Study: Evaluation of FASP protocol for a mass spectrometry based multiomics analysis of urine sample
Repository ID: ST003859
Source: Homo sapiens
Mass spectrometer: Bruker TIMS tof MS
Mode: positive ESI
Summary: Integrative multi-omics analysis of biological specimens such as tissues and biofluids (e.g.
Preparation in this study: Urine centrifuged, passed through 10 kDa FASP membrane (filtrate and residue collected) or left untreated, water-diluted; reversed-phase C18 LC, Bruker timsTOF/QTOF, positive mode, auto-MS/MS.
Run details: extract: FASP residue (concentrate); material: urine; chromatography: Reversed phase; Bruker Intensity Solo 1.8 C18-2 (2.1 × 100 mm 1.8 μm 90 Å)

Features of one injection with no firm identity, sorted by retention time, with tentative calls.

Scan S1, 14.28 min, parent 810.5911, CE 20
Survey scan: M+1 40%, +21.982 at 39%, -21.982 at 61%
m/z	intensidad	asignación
124.9983	4.2	C2H6O4P+
184.0715	100.0	C5H15NO4P+
808.5898	3.8
810.5875	9.6	C46H85NO8P+ (precursor)
C46H85NO8P+; most likely C46H84NO8P as [M+H]+. No structure assigned.

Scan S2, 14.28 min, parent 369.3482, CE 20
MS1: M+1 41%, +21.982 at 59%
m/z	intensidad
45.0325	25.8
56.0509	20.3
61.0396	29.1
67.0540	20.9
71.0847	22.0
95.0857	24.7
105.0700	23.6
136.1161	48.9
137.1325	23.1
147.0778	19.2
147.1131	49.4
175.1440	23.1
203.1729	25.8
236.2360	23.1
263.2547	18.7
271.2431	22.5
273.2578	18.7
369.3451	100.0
By mass alone: 71.0847 C5H11+, 67.0540 C5H7+. No formula scored well. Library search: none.

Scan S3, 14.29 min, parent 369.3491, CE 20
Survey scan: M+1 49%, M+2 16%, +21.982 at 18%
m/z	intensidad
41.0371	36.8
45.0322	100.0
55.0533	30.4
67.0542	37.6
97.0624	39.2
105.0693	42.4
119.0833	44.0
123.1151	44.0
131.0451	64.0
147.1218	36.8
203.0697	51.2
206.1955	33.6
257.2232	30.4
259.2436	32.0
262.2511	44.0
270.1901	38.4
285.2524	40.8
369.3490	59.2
Tentative composition C27H45+. A better scan would help confirm this. Some main peaks are unassigned, so the spectrum may be mixed.

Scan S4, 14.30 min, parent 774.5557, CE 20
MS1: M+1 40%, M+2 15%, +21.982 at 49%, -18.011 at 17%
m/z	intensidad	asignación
87.1008	3.7
98.9829	3.0
124.9985	4.8	C2H6O4P+
126.0538	5.4	C6H8NO2+
184.0715	100.0	C5H15NO4P+
185.0742	9.8
189.0509	3.4
204.0856	3.5
215.1763	4.6
419.2509	3.3
696.3424	4.9
756.5491	50.5	C42H79NO8P+ loss of H2O
757.5453	17.2
760.3604	3.1
772.5094	3.7
774.5546	13.1	C42H81NO9P+ (precursor)
C42H81NO9P+; most likely C42H80NO9P as [M+H]+. No structure assigned.

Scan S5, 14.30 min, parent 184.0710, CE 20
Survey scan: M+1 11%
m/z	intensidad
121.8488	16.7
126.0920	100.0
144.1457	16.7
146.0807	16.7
Ion formula C5H15NO4P+; adduct and structure open. A better scan would help confirm this. Some main peaks are unassigned, so the spectrum may be mixed.

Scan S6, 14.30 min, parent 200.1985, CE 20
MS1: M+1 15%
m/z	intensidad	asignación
40.9696	18.5
41.0380	18.5	C3H5+
41.0471	15.9
43.0540	100.0	C3H7+
43.0703	18.1
55.0541	27.6	C4H7+
57.0697	55.6	C4H9+
57.0752	22.4
69.0688	22.0	C5H9+
74.0327	3.9
84.9597	18.1
129.0692	15.5
144.1379	9.5	C8H18NO+ loss of C4H8
200.1983	51.7	C12H26NO+ (precursor)
Tentative composition C12H26NO+.

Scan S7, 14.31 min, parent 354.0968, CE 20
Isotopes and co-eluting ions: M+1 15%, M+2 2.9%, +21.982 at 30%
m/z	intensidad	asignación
41.0381	7.3	C3H5+
58.0643	7.5	C3H8N+
73.0273	7.0	C3H5O2+
105.0689	6.8	C8H9+
115.0535	19.2	C9H7+
123.0424	12.1	C7H7O2+
124.9981	12.0
143.0480	20.2	C10H7O+
147.0432	19.0	C9H7O2+
152.1054	14.9	C9H14NO+
165.0884	7.1
171.0412	10.6
184.0721	10.7	C9H12O4+•
189.0531	38.8	C11H9O3+
269.0089	7.3	C11H9O6S+ loss of C5H11N
274.1411	100.0	C16H20NO3+ loss of SO3
275.1434	7.3
354.0967	25.0	C16H20NO6S+ (precursor)
C16H20NO6S+; most likely C16H19NO6S as [M+H]+. No structure assigned.

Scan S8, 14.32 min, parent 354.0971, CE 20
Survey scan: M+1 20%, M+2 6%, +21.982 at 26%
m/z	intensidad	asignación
57.0691	21.3	C4H9+
86.0962	18.6	C5H12N+
114.0879	8.7
115.0535	25.1	C9H7+
119.0467	10.4
123.0406	17.2
133.0641	28.4	C9H9O+
143.0459	13.7
145.0645	10.2	C10H9O+
161.0565	25.0
165.0989	10.8
171.0419	20.2	C11H7O2+
184.0717	8.9
189.0531	53.1	C11H9O3+
273.1253	7.8
274.1418	100.0	C16H20NO3+ loss of SO3
275.1452	32.5
354.0966	36.2	C16H20NO6S+ (precursor)
C16H20NO6S+; most likely C16H19NO6S as [M+H]+. No structure assigned.
Possible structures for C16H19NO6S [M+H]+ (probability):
  O=C(C=CC=Cc1ccc(O)c(OS(=O)(=O)O)c1)N1CCCCC1 (in silico) (7%)
  O=C(C=CC=Cc1ccc(OS(=O)(=O)O)c(O)c1)N1CCCCC1 (in silico) (4%)
  none of these (89%)

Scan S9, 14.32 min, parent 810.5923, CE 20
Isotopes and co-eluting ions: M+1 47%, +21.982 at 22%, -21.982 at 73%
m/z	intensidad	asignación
124.9986	6.4	C2H6O4P+
184.0717	100.0	C5H15NO4P+
185.0744	6.3
626.5781	3.7
810.5927	12.7	C46H85NO8P+ (precursor)
C46H85NO8P+; most likely C46H84NO8P as [M+H]+. No structure assigned.

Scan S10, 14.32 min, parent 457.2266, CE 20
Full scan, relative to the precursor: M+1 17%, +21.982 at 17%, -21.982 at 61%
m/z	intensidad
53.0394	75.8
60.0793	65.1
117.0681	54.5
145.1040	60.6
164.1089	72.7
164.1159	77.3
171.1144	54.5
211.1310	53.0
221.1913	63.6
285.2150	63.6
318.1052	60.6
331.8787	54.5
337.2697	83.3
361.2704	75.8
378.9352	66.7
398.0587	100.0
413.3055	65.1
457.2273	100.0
No formula scored well. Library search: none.

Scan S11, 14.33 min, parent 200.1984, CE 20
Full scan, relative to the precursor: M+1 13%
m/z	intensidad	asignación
43.0174	20.0	C2H3O+
43.0545	100.0	C3H7+
44.0126	74.4	CH2NO+
54.0093	13.7
55.0540	22.5	C4H7+
57.0690	78.2	C4H9+
58.0299	12.6
58.0680	17.2
60.0431	10.5	C2H6NO+
74.0586	21.4	C3H8NO+
88.0719	22.8
88.0795	14.0
119.0835	11.6
172.1667	19.3
200.1995	13.3	C12H26NO+ (precursor)
Tentative composition C12H26NO+.
Possible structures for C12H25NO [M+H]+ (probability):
  Dodecanamide, CCCCCCCCCCCC(N)=O (30%)
  none of these (70%)

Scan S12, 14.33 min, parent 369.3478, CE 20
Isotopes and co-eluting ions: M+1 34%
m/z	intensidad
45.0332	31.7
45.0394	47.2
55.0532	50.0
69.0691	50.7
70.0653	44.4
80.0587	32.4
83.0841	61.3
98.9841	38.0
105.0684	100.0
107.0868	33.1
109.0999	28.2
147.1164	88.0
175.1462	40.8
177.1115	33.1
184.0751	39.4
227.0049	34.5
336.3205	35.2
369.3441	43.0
By mass alone: 109.0999 C8H13+, 69.0691 C5H9+, 45.0332 C2H5O+. No formula scored well. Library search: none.

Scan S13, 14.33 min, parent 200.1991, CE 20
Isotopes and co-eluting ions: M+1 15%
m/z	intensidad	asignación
41.0383	44.4	C3H5+
43.0185	6.8	C2H3O+
43.0537	57.4	C3H7+
53.0382	6.8	C4H5+
55.0347	8.6
57.0333	15.8	C3H5O+
57.0693	100.0	C4H9+
69.0693	9.4	C5H9+
71.0492	7.0	C4H7O+
71.0844	9.4	C5H11+
74.0585	22.1	C3H8NO+
79.0527	7.0	C6H7+
81.0690	15.3	C6H9+
116.1073	7.9
121.1019	7.9
144.1423	11.0
144.9581	7.7
200.1975	41.2	C12H26NO+ (precursor)
C12H26NO+; most likely C12H25NO as [M+H]+. No structure assigned.
Possible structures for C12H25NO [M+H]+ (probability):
  Dodecanamide, CCCCCCCCCCCC(N)=O (39%)
  none of these (61%)

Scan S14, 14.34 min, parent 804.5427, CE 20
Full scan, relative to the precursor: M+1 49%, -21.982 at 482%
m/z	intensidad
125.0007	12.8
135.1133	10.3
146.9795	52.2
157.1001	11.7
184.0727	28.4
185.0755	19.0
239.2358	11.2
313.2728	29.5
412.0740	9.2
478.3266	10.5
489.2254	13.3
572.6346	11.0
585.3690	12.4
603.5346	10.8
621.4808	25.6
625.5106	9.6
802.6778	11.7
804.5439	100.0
Tentative composition C46H79NO8P+. A better scan would help confirm this.

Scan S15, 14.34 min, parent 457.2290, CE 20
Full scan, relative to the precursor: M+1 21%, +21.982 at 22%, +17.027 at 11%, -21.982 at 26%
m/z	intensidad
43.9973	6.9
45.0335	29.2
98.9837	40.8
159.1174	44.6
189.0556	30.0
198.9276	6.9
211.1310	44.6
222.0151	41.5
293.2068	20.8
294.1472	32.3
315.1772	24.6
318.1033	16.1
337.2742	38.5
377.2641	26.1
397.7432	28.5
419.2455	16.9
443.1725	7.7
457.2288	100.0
Neutral losses: HPO3 to 377.2641. By mass alone: 45.0335 C2H5O+. No formula scored well. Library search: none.

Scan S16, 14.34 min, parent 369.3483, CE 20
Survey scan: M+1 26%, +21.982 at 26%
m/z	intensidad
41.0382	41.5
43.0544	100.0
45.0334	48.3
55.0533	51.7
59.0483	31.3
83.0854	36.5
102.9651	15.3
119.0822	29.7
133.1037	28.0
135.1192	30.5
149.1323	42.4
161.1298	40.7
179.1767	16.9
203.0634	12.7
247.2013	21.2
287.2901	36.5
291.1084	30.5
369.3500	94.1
Tentative composition C27H45+. A better scan would help confirm this.

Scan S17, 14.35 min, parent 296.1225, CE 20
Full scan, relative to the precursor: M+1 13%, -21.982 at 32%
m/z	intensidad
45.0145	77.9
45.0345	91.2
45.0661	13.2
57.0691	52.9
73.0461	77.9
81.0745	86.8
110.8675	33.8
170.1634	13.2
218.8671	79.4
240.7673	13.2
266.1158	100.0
By mass alone: 57.0691 C4H9+. No formula scored well. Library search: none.

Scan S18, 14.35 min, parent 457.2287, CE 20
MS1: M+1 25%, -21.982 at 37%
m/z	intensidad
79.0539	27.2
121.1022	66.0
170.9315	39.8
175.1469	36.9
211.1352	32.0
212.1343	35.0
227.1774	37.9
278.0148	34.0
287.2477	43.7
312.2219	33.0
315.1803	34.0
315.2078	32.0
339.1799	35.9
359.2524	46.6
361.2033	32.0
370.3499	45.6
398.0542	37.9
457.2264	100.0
Neutral losses: H3PO4 to 359.2524. By mass alone: 79.0539 C6H7+. No formula scored well. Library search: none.

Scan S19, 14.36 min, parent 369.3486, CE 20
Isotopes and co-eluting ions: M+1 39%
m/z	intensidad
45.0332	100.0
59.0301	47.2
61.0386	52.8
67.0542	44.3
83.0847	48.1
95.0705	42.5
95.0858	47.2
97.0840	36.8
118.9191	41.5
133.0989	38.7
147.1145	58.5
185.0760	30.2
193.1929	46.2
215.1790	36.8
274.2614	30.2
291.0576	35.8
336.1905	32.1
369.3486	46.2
Tentative composition C27H45+. A better scan would help confirm this. Some main peaks are unassigned, so the spectrum may be mixed.

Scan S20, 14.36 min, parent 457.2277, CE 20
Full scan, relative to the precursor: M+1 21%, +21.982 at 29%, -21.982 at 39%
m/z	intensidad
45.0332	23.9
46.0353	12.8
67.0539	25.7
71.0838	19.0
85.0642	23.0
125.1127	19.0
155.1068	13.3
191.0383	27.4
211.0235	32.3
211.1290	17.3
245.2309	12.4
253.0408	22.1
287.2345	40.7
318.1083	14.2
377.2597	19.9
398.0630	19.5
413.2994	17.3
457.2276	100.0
By mass alone: 85.0642 C5H9O+, 67.0539 C5H7+, 45.0332 C2H5O+. No formula scored well. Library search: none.

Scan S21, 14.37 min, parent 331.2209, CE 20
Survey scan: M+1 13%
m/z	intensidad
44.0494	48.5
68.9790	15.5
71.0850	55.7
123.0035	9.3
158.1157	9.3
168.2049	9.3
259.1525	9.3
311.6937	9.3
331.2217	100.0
By mass alone: 71.0850 C5H11+, 44.0494 C2H6N+. No formula scored well. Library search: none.

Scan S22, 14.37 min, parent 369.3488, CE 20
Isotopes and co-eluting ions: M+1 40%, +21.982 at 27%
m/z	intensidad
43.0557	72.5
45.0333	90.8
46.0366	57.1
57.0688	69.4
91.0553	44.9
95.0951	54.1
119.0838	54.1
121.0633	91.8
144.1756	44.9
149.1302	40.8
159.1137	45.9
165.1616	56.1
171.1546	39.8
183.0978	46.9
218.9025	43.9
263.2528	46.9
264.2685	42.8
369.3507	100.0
Tentative composition C27H45+. A better scan would help confirm this. Some main peaks are unassigned, so the spectrum may be mixed.

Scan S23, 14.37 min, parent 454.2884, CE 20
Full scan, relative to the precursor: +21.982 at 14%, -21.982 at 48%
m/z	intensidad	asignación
44.0491	100.0	C2H6N+
57.0700	17.8	C4H9+
62.0598	26.0	C2H8NO+
129.9906	9.1
154.0312	7.5
155.0102	10.9	C3H8O5P+
228.0677	9.3
239.0553	7.7
264.2352	9.9
287.0575	7.5
313.2735	23.6
413.7890	11.1
422.7862	8.5
426.8225	10.7
436.2738	7.7
438.3700	10.9
439.2068	7.1
454.2861	11.9	C21H45NO7P+ (precursor)
Tentative composition C21H45NO7P+.

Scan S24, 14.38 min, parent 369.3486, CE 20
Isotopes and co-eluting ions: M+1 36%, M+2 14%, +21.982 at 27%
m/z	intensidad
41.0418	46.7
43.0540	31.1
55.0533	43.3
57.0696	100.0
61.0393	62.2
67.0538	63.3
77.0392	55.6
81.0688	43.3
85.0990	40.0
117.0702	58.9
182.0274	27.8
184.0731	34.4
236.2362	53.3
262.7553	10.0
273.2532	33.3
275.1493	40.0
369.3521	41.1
By mass alone: 81.0688 C6H9+, 67.0538 C5H7+, 57.0696 C4H9+, 55.0533 C4H7+, 43.0540 C3H7+. No formula scored well. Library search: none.

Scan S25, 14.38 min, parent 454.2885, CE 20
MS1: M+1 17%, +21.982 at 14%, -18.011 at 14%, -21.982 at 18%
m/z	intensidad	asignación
44.0489	100.0	C2H6N+
45.0325	5.3	C2H5O+
45.0521	7.1
58.0646	7.1	C3H8N+
86.1002	5.4
149.1224	5.3
158.0977	7.0
181.0317	4.7
199.1669	10.9	C12H23O2+
222.0178	6.8
282.2770	7.2	C18H36NO+
313.2708	22.5	C19H37O3+
314.2745	8.0
426.8186	6.2
427.8065	5.8
436.2804	5.1	C21H43NO6P+ loss of H2O
437.2006	4.9
454.2885	12.5	C21H45NO7P+ (precursor)
A weak lead: LPE 16:0, C21H44NO7P, [M+H]+.
